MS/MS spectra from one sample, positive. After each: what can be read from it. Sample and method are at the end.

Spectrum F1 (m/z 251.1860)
59.0498,100.00 (C3H7O+)
117.0912,15.66 (C6H13O2+)
104.1073,10.06
57.0341,6.92 (C3H5O+)
233.1529,3.45
60.0531,3.23
251.1862,2.78 (C12H27O5+ precursor)
135.0808,2.69
95.0858,2.21
186.0918,2.17
-> [M+H]+ of C12H26O5; best candidate, uncertain: Tetrapropylene glycol, CC(O)COC(C)COC(C)COC(C)CO. Retention 2.5 min.
Candidates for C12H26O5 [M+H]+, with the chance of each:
  Tetrapropylene glycol, CC(O)COC(C)COC(C)COC(C)CO: 0.51
  CC(O)COCC(C)OC(C)COCC(C)O: 0.07
  1-[2-[2-(2-hydroxypropoxy)propoxy]propoxy]propan-2-ol, CC(O)COCC(C)OCC(C)OCC(C)O: 0.06
  3-[3-[3-(3-hydroxypropoxy)propoxy]propoxy]propan-1-ol, OCCCOCCCOCCCOCCCO: 0.04
  not listed: 0.32

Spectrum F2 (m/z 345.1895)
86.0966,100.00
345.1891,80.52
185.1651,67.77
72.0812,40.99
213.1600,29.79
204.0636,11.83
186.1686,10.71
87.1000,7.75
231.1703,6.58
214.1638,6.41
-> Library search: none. No formula scored well. By mass alone: 86.0966 C5H12N+, 72.0812 C4H10N+. Often a marker: 86.0966 (leucine or isoleucine immonium); isomers are possible. Retention 2.4 min.

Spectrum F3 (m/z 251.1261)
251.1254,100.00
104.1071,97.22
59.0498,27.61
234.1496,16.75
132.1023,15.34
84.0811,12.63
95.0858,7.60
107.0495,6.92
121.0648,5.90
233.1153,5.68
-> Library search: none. No formula scored well. By mass alone: 104.1071 C5H14NO+, 95.0858 C7H11+, 84.0811 C5H10N+, 59.0498 C3H7O+. Often a marker: 104.1071 (choline); isomers are possible. Retention 2.4 min.

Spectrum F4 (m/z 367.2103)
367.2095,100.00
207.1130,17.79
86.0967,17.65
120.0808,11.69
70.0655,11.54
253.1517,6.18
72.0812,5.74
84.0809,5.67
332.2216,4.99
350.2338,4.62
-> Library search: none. No formula scored well. By mass alone: 120.0808 C8H10N+, 86.0967 C5H12N+, 84.0809 C5H10N+, 72.0812 C4H10N+, 70.0655 C4H8N+. Often a marker: 120.0808 (phenylalanine immonium), 86.0967 (leucine or isoleucine immonium), 84.0809 (lysine or pipecolate immonium); isomers are possible. Retention 2.5 min.

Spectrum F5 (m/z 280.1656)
235.1082,100.00 (C12H15N2O3+ (C2H7N lost))
204.0441,20.86
245.1378,18.23
217.0981,17.03 (C12H13N2O2+ (C2H9NO lost))
236.1116,13.31
149.0238,12.40 (C8H5O3+)
124.0873,10.44 (C6H10N3+)
191.0834,9.99
156.0112,9.54
72.0814,8.72 (C4H10N+)
-> Best ion formula, uncertain: C14H22N3O3+. Retention 2.4 min.

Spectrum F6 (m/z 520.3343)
89.0599,100.00 (C4H9O2+)
133.0862,68.31 (C6H13O3+)
86.0966,65.53
70.0655,49.44
72.0812,32.71
84.0810,20.19
129.1023,18.75
177.1131,18.42 (C8H17O4+)
84.0448,14.77
136.0759,10.66
-> Best ion formula, uncertain: C22H50NO12+. Class: Organooxygen compounds. Retention 2.4 min.

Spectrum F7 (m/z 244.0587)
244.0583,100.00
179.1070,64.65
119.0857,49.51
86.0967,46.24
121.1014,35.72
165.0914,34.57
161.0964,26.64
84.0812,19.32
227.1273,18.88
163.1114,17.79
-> Best ion formula, uncertain: C11H11NNaO4+. Another ion of the same compound would help confirm this. Some main peaks are unassigned, so the spectrum may be mixed. Retention 2.4 min.

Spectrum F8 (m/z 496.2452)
496.2446,100.00 (C27H34N3O6+ precursor)
408.1446,37.35 (C23H22NO6+ (C4H12N2 lost))
86.0967,26.37 (C5H12N+)
72.0812,21.08 (C4H10N+)
175.0392,17.49 (C10H7O3+)
149.0600,15.55 (C9H9O2+)
70.0656,12.68 (C4H8N+)
351.0862,12.21 (C20H15O6+)
84.0811,11.69 (C5H10N+)
325.1057,11.55
-> Best ion formula, uncertain: C27H34N3O6+. Retention 2.5 min.
Candidates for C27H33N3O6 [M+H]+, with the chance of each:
  COc1c2ccc(c1OC)Oc1cc(ccc1O)C=CC(=O)NCCCNCCCCNC(=O)C=C2: 0.09
  COc1cc2cc(OC)c1C=CC(=O)NCCCCNCCCNC(=O)C=Cc1ccc(O)c(c1)O2: 0.05
  COc1cc2ccc1Oc1cc(cc(OC)c1O)C=CC(=O)NCCCCNCCCNC(=O)C=C2 (in silico): 0.04
  not listed: 0.82

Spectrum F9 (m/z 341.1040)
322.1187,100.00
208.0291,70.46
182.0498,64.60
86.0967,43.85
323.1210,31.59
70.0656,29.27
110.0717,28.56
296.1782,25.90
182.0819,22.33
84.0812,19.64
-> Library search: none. No formula scored well. By mass alone: 86.0967 C5H12N+, 84.0812 C5H10N+, 70.0656 C4H8N+. Often a marker: 86.0967 (leucine or isoleucine immonium), 84.0812 (lysine or pipecolate immonium), 70.0656 (proline immonium); isomers are possible. Retention 2.5 min.

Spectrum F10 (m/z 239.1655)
179.1071,100.00 (C11H15O2+ (C3H8O lost))
89.0599,79.15
193.1590,65.48 (C13H21O+ (CH2O2 lost))
123.0808,43.60 (C8H11O+)
175.1487,41.94 (C13H19+ (CH2O2 + H2O lost))
69.0339,34.20 (C4H5O+)
133.0862,31.40
119.0859,29.59 (C9H11+)
147.1170,28.15 (C11H15+ (C3H8O3 lost))
109.0286,25.81 (C6H5O2+)
-> C14H23O3+; most likely C14H22O3 as [M+H]+. No structure assigned. Retention 2.5 min.

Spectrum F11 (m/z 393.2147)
120.0810,100.00 (C8H10N+)
234.1242,67.72 (C12H16N3O2+)
86.0967,31.74 (C5H12N+)
217.0980,23.06 (C12H13N2O2+)
201.1237,22.96 (C9H17N2O3+)
149.0237,20.86 (C8H5O3+)
130.0653,18.98 (C9H8N+)
175.0871,18.82 (C10H11N2O+)
262.1186,18.74 (C13H16N3O3+)
150.0270,10.98
-> Tentatively Asn-Phe-Leu, CC(C)CC(NC(=O)C(Cc1ccccc1)NC(=O)C(N)CC(N)=O)C(=O)O or a related isomer (C19H28N4O5, [M+H]+). Retention 2.5 min.
Candidates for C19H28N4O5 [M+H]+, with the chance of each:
  Asn-Phe-Leu, CC(C)CC(NC(=O)C(Cc1ccccc1)NC(=O)C(N)CC(N)=O)C(=O)O: 0.32
  Asn-Phe-Ile, CCC(C)C(NC(=O)C(Cc1ccccc1)NC(=O)C(N)CC(N)=O)C(=O)O: 0.09
  not listed: 0.59

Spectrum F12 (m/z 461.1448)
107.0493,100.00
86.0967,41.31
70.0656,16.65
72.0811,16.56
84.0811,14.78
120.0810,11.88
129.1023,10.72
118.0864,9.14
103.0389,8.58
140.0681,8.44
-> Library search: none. No formula scored well. By mass alone: 120.0810 C8H10N+, 118.0864 C5H12NO2+, 103.0389 C4H7O3+, 86.0967 C5H12N+, 84.0811 C5H10N+, 72.0811 C4H10N+, 70.0656 C4H8N+. Often a marker: 86.0967 (leucine or isoleucine immonium), 70.0656 (proline immonium); isomers are possible. Retention 2.4 min.

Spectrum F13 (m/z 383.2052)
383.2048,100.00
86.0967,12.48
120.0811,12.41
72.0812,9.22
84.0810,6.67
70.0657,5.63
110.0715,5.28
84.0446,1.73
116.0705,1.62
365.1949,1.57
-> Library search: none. Ranked ion formulas (unconfirmed): C14H32N4O6P+, score 0.19. Losses from the precursor: H2O to 365.1949. By mass alone: 120.0811 C8H10N+, 116.0705 C5H10NO2+, 86.0967 C5H12N+, 84.0810 C5H10N+, 84.0446 C4H6NO+, 72.0812 C4H10N+, 70.0657 C4H8N+. Often a marker: 120.0811 (phenylalanine immonium), 86.0967 (leucine or isoleucine immonium), 84.0810 (lysine or pipecolate immonium); isomers are possible. Retention 2.4 min.

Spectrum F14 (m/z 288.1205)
288.1206,100.00 (C14H19NNaO4+ precursor)
90.9769,13.89
86.0966,10.58 (C5H12N+)
84.0809,9.14 (C5H10N+)
85.0398,9.09
81.0701,8.51 (C6H9+)
125.0962,8.44 (C8H13O+)
133.1013,8.06 (C10H13+)
95.0856,7.39 (C7H11+)
121.1013,7.06
-> Best ion formula, uncertain: C14H19NNaO4+. Retention 2.4 min.

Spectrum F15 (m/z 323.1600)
164.0709,100.00 (C9H10NO2+)
182.0815,87.01 (C9H12NO3+)
124.0759,20.83 (C7H10NO+)
183.0848,8.99
165.0745,8.88
136.0759,8.67 (C8H10NO+)
213.1489,3.47
195.1380,3.43
236.1767,3.01
86.0966,2.23
-> Best ion formula, uncertain: C16H23N2O5+. Retention 2.4 min.

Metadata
Organism: Mus musculus
Instrument: Q Exactive
Preparation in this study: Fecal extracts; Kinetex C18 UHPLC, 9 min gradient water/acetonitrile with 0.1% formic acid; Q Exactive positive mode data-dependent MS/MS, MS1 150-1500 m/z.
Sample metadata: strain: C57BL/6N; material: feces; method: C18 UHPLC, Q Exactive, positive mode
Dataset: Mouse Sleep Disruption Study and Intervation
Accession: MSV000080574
